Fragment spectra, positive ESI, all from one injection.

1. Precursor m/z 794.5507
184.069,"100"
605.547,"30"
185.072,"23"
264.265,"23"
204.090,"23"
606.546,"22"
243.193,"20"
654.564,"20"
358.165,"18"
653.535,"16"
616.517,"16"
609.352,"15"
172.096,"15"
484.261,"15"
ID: Precursor loses C2H8NO4P to 653.535. RT 7.9 min.

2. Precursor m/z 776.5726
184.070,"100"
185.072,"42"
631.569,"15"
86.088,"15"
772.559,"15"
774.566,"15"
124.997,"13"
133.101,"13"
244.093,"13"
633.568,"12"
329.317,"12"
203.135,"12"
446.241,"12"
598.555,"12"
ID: Tentative composition C42H83NO9P+. This scan alone may not settle the call. RT 7.8 min.

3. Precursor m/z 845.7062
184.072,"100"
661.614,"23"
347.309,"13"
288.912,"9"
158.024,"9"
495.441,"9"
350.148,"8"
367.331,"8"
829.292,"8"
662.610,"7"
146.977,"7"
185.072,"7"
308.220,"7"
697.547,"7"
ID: A weak lead: PC O-40:2, C48H94NO7P, [M+NH4]+. This scan alone may not settle the call. Estimated probability 0.65. RT 7.9 min.
Fragment ions: 308.220 C18H30NO3+; 367.331 C22H43N2O2+; 661.614 C43H81O4+

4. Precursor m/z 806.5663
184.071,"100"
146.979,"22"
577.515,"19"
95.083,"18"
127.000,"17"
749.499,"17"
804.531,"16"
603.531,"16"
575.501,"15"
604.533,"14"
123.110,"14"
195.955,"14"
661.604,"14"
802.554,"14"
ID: C46H81NO8P+; most likely C46H80NO8P as [M+H]+. No structure assigned. RT 7.8 min.

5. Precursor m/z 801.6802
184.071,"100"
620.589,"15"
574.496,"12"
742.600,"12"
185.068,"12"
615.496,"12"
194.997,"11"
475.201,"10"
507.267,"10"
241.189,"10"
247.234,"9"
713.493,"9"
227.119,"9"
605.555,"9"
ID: Tentative composition C46H94N2O6P+. RT 8.0 min.

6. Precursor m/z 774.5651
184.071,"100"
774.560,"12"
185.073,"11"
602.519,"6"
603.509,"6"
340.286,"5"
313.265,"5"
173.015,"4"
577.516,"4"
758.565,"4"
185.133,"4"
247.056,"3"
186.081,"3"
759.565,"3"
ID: Tentative composition C42H81NO9P+. Estimated probability 0.74. RT 8.0 min.
Fragment ions: 340.286 C20H38NO3+; 577.516 C37H69O4+; 603.509 C35H72O5P+; 774.560 C42H81NO9P+ precursor

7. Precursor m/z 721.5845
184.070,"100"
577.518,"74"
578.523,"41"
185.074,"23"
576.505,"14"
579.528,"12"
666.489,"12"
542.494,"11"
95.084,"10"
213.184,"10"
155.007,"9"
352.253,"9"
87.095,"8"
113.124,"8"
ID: Tentative composition C39H82N2O7P+. This scan alone may not settle the call. RT 8.1 min.

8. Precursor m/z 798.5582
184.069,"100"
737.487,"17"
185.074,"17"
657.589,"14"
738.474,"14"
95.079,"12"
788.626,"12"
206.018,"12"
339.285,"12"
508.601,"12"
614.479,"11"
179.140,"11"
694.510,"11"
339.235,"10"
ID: Tentative composition C44H81NO9P+. This scan alone may not settle the call. RT 8.1 min.

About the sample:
Instrument: maXis
Study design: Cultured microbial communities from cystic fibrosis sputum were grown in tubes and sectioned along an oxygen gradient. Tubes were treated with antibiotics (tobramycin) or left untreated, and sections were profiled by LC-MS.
Sample metadata: run type: blank
Dataset: 3D WinCF Tubes
